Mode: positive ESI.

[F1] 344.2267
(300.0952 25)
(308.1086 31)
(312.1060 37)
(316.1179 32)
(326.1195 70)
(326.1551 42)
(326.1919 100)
Ion formula C14H34NO8+; adduct and structure open. This scan alone may not settle the call. It comes off at 2.8 min.

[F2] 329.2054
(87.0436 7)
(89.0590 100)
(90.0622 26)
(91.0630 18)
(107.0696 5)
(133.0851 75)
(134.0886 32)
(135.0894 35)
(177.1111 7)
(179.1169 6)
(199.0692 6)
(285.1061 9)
Small ions: 133.0851 C6H13O3+, 107.0696 C4H11O3+, 89.0590 C4H9O2+, 87.0436 C4H7O2+. It comes off at 2.9 min.

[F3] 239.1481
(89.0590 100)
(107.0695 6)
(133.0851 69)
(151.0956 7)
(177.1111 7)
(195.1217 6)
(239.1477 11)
[M+H]+ of C10H22O6; best candidate, uncertain: pentaethylene glycol, OCCOCCOCCOCCOCCO. Likely class: Organooxygen compounds. (p = 0.61). It comes off at 2.9 min.
Structure candidates for C10H22O6 [M+H]+, most likely first: 0.61 pentaethylene glycol, OCCOCCOCCOCCOCCO | 0.39 other

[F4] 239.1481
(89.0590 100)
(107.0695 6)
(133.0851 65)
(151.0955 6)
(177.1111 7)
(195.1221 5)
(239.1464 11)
Main product ions: 133.0851 C6H13O3+, 89.0590 C4H9O2+. [M+H]+ of C10H22O6; best candidate, uncertain: pentaethylene glycol, OCCOCCOCCOCCOCCO. Likely class: Organooxygen compounds. (p = 0.61). It comes off at 3.0 min.
Structure candidates for C10H22O6 [M+H]+, most likely first: 0.61 pentaethylene glycol, OCCOCCOCCOCCOCCO | 0.39 other

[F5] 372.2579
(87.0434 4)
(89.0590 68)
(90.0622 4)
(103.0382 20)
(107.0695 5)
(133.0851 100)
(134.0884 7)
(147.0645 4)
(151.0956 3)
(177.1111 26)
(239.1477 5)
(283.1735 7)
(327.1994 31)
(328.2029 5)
Ion C16H38NO8+, likely [M+NH4]+ of C16H34O8; structure open. Likely class: Organooxygen compounds. (p = 0.86). It comes off at 3.0 min.
Structure candidates for C16H34O8 [M+NH4]+, most likely first: 0.30 CCOCCOCCOCCOCCOCCOCCOCCO | 0.05 CCC(O)COCCOCCOCCOCCOCCOCCO | 0.65 other

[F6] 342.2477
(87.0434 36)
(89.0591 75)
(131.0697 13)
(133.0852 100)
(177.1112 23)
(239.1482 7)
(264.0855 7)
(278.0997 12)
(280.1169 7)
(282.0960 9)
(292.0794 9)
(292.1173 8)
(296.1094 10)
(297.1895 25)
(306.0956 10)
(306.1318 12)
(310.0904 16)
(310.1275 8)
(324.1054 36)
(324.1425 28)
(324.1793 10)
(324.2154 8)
Ion C15H36NO7+, likely [M+NH4]+ of C15H32O7; structure open. This scan alone may not settle the call. (p = 0.73). It comes off at 3.1 min.

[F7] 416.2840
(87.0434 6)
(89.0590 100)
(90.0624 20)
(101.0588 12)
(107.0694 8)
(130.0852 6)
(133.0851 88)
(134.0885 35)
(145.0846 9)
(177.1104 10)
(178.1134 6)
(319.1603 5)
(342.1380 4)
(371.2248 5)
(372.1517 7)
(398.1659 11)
Fragment formulas: 177.1104 C8H17O4+, 145.0846 C7H13O3+, 133.0851 C6H13O3+, 107.0694 C4H11O3+, 101.0588 C5H9O2+, 89.0590 C4H9O2+. Ion C18H42NO9+, likely [M+NH4]+ of C18H38O9; structure open. Likely class: Organooxygen compounds. (p = 0.76). It comes off at 3.1 min.
Structure candidates for C18H38O9 [M+NH4]+, most likely first: 0.48 3,6,9,12,15,18,21,24-octaoxahexacosan-1-ol, CCOCCOCCOCCOCCOCCOCCOCCOCCO | 0.06 OCCOCCOCCOCCCCOCCOCCOCCOCCO | 0.46 other

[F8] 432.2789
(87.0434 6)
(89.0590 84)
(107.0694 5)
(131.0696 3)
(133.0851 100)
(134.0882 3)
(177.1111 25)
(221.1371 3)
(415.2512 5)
[M+NH4]+ of C18H38O10, probably Nonaethylene glycol, OCCOCCOCCOCCOCCOCCOCCOCCOCCO. (p = 0.88). It comes off at 3.2 min.
Structure candidates for C18H38O10 [M+NH4]+, most likely first: 0.88 Nonaethylene glycol, OCCOCCOCCOCCOCCOCCOCCOCCOCCO | 0.12 other

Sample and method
Source given for the study: environmental samples
Instrument: LTQ Orbitrap Elite
Sample: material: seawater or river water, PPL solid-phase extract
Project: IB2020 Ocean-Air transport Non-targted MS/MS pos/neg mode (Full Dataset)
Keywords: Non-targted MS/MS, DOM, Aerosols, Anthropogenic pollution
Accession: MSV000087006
